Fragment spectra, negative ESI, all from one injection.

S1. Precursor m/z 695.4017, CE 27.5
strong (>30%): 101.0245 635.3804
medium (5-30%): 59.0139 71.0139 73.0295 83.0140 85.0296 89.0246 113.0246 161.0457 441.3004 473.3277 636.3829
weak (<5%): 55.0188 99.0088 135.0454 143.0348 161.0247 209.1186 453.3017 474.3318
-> Likely formula C35H56O10 ([M+CH3COO]-, ion C37H59O12-).
Annotated peaks: m/z 635.3804 C35H55O10- (loss of C2H4O2) | m/z 473.3277 C29H45O5- | m/z 453.3017 C29H41O4- | m/z 441.3004 C28H41O4- | m/z 161.0457 C6H9O5- | m/z 113.0246 C5H5O3- | m/z 101.0245 C4H5O3- | m/z 89.0246 C3H5O3- | m/z 85.0296 C4H5O2- | m/z 83.0140 C4H3O2- | m/z 73.0295 C3H5O2- | m/z 71.0139 C3H3O2- | m/z 59.0139 C2H3O2-

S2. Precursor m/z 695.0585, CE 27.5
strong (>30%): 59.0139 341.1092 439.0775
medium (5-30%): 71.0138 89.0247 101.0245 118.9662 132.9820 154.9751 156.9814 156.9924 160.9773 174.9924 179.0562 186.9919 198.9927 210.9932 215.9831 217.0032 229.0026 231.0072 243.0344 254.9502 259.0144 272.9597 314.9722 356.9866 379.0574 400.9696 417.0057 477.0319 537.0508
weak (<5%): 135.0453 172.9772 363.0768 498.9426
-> Fragments with one fitting formula: 101.0245 C4H5O3-, 89.0247 C3H5O3-, 71.0138 C3H3O2-, 59.0139 C2H3O2-. No formula scored well. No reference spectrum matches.

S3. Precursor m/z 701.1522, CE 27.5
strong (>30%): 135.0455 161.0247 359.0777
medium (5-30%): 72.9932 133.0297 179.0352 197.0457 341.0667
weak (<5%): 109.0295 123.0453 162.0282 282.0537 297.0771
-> Tentatively O=C(C=Cc1ccc(O)c(O)c1)OC(Cc1cccc2c1C(C(=O)OC(Cc1ccc(O)c(O)c1)C(=O)O)C(c1ccc(O)c(O)c1)O2)C(=O)O or a related isomer (C36H30O15, [M-H]-).
Annotated peaks: m/z 359.0777 C18H15O8- | m/z 341.0667 C18H13O7- | m/z 197.0457 C9H9O5- | m/z 179.0352 C9H7O4- | m/z 161.0247 C9H5O3- | m/z 135.0455 C8H7O2- | m/z 133.0297 C8H5O2- | m/z 123.0453 C7H7O2- | m/z 72.9932 C2HO3-

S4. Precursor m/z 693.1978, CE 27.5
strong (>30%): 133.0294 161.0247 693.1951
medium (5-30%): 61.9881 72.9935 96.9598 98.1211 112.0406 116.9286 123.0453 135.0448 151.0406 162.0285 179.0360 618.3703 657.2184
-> Fragments with one fitting formula: 123.0453 C7H7O2-, 112.0406 C5H6NO2-, 72.9935 C2HO3-. No formula scored well. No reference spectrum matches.

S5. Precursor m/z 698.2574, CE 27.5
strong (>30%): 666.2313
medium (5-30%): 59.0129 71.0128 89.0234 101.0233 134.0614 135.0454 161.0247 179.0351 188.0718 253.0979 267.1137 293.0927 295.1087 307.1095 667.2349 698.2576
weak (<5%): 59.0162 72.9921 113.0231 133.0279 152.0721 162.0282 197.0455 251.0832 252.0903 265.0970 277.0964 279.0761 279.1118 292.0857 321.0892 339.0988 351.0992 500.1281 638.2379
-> Likely formula C34H41N3O13 ([M-H]-, ion C34H40N3O13-).
Annotated peaks: m/z 698.2576 C34H40N3O13- (precursor) | m/z 666.2313 C33H36N3O12- (loss of CH4O) | m/z 321.0892 C18H13N2O4- | m/z 307.1095 C18H15N2O3- | m/z 295.1087 C17H15N2O3- | m/z 293.0927 C17H13N2O3- | m/z 267.1137 C16H15N2O2- | m/z 253.0979 C15H13N2O2- | m/z 197.0455 C9H9O5- | m/z 188.0718 C11H10NO2- | m/z 179.0351 C9H7O4- | m/z 161.0247 C9H5O3- | m/z 135.0454 C8H7O2- | m/z 134.0614 C8H8NO-

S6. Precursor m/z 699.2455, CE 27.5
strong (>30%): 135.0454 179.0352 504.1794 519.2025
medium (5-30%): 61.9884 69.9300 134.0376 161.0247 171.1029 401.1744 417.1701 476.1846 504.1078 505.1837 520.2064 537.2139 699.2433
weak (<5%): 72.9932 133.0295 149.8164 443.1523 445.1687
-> Tentative composition C39H39O12-.
Annotated peaks: m/z 699.2433 C39H39O12- (precursor) | m/z 537.2139 C30H33O9- (loss of C9H6O3) | m/z 519.2025 C30H31O8- (loss of C9H8O4) | m/z 504.1794 C29H28O8-• | m/z 476.1846 C28H28O7-• | m/z 417.1701 C26H25O5- | m/z 179.0352 C9H7O4- | m/z 171.1029 C9H15O3- | m/z 161.0247 C9H5O3- | m/z 135.0454 C8H7O2- | m/z 134.0376 C8H6O2-• | m/z 72.9932 C2HO3-

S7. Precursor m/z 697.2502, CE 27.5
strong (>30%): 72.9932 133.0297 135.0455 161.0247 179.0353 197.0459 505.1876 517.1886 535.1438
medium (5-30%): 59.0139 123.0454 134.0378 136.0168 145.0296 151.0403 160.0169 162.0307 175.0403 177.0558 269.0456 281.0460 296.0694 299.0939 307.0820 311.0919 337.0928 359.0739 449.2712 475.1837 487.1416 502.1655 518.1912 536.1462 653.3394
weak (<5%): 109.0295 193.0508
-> Tentative composition C36H41O14-.
Annotated peaks: m/z 517.1886 C30H29O8- (loss of C6H12O6) | m/z 505.1876 C29H29O8- (loss of C7H12O6) | m/z 487.1416 C28H23O8- | m/z 475.1837 C21H31O12- | m/z 449.2712 C29H37O4- | m/z 337.0928 C16H17O8- | m/z 311.0919 C18H15O5- | m/z 307.0820 C15H15O7- | m/z 299.0939 C17H15O5- | m/z 281.0460 C16H9O5- | m/z 269.0456 C15H9O5- | m/z 197.0459 C9H9O5- | m/z 193.0508 C10H9O4- | m/z 179.0353 C9H7O4- | m/z 177.0558 C10H9O3- | m/z 175.0403 C10H7O3- | m/z 161.0247 C9H5O3- | m/z 151.0403 C8H7O3- | m/z 145.0296 C9H5O2- | m/z 136.0168 C7H4O3-• | m/z 135.0455 C8H7O2- | m/z 134.0378 C8H6O2-• | m/z 133.0297 C8H5O2- | m/z 123.0454 C7H7O2- | m/z 109.0295 C6H5O2- | m/z 72.9932 C2HO3- | m/z 59.0139 C2H3O2-

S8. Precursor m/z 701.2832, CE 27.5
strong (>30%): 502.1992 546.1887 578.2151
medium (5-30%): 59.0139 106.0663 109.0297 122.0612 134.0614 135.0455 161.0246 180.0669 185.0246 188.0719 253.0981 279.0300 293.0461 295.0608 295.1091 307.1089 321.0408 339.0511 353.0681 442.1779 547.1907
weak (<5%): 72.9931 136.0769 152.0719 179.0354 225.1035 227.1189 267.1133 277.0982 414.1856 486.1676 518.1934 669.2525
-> Fragments with one fitting formula: 122.0612 C7H8NO-, 109.0297 C6H5O2-, 106.0663 C7H8N-, 59.0139 C2H3O2-. Formula candidates: C37H41N4O10-, score 0.13. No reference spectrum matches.

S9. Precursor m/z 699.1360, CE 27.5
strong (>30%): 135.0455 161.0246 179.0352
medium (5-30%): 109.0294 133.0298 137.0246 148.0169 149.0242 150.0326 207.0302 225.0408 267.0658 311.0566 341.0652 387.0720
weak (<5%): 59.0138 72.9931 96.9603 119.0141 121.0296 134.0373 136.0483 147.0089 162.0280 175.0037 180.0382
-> Likely formula C36H28O15 ([M-H]-, ion C36H27O15-).
Annotated peaks: m/z 387.0720 C19H15O9- | m/z 311.0566 C17H11O6- | m/z 267.0658 C16H11O4- | m/z 225.0408 C10H9O6- | m/z 207.0302 C10H7O5- | m/z 179.0352 C9H7O4- | m/z 161.0246 C9H5O3- | m/z 149.0242 C8H5O3- | m/z 137.0246 C7H5O3- | m/z 135.0455 C8H7O2- | m/z 133.0298 C8H5O2- | m/z 109.0294 C6H5O2-

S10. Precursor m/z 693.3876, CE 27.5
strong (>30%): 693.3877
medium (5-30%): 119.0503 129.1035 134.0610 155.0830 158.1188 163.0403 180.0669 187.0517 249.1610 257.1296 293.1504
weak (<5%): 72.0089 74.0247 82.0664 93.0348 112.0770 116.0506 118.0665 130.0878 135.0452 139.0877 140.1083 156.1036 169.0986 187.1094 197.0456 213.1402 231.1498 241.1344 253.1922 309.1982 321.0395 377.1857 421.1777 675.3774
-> Mass differences fit H2O to 675.3774. Fragments with one fitting formula: 169.0986 C8H13N2O2-, 158.1188 C8H16NO2-, 156.1036 C8H14NO2-, 155.0830 C7H11N2O2-, 140.1083 C8H14NO-, 139.0877 C7H11N2O-, 130.0878 C6H12NO2-, 129.1035 C6H13N2O-, 118.0665 C8H8N-, 116.0506 C8H6N-, 112.0770 C6H10NO-, 93.0348 C6H5O-, 82.0664 C5H8N-, 74.0247 C2H4NO2-, 72.0089 C2H2NO2-. Commonly read as 93.0348 (phenolate), though other structures fit. Formula candidates: C36H58N2O9P-, score 0.30. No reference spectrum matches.

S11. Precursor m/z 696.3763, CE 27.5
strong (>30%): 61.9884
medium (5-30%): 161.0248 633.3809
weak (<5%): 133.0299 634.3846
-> Formula candidates: C39H54NO10-, score 0.41. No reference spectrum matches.

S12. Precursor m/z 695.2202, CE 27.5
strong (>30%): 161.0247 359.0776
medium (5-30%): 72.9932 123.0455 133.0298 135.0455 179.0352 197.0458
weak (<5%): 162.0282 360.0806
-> Tentative composition C32H39O17-.
Annotated peaks: m/z 359.0776 C18H15O8- | m/z 197.0458 C9H9O5- | m/z 179.0352 C9H7O4- | m/z 161.0247 C9H5O3- | m/z 135.0455 C8H7O2- | m/z 133.0298 C8H5O2- | m/z 123.0455 C7H7O2- | m/z 72.9932 C2HO3-

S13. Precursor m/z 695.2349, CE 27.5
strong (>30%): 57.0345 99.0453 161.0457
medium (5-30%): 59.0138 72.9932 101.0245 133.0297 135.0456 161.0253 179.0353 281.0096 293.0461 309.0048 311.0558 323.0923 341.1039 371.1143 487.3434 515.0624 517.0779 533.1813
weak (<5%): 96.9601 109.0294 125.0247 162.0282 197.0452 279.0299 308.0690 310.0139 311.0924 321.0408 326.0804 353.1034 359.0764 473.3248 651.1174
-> Fragments with one fitting formula: 161.0457 C6H9O5-, 101.0245 C4H5O3-, 99.0453 C5H7O2-, 72.9932 C2HO3-, 59.0138 C2H3O2-, 57.0345 C3H5O-. Commonly read as 161.0457 (hexose fragment), though other structures fit. No formula scored well. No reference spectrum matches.

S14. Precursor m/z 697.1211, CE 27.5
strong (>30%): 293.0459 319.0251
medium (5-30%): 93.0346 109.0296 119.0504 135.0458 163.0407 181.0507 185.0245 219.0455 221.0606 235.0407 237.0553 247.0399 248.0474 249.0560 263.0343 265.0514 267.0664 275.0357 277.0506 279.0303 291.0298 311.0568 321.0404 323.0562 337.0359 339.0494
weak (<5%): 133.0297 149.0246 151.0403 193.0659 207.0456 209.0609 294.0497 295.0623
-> Fragments with one fitting formula: 109.0296 C6H5O2-, 93.0346 C6H5O-. No formula scored well. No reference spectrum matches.

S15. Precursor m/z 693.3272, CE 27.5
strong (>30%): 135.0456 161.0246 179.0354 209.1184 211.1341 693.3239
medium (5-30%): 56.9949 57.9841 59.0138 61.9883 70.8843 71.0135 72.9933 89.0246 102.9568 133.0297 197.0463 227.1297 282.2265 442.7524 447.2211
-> Fragments with one fitting formula: 89.0246 C3H5O3-, 72.9933 C2HO3-, 71.0135 C3H3O2-, 59.0138 C2H3O2-. No formula scored well. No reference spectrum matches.

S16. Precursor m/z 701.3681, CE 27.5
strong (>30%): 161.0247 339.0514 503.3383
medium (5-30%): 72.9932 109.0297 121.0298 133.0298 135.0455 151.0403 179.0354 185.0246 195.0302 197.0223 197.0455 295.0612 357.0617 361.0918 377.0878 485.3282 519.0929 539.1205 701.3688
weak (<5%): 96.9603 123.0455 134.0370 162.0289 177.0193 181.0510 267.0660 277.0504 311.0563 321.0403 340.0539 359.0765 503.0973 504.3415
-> Fragments with one fitting formula: 109.0297 C6H5O2-, 72.9932 C2HO3-. Formula candidates: C35H58O12P-, score 0.39; C42H53O9-, score 0.27. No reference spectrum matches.
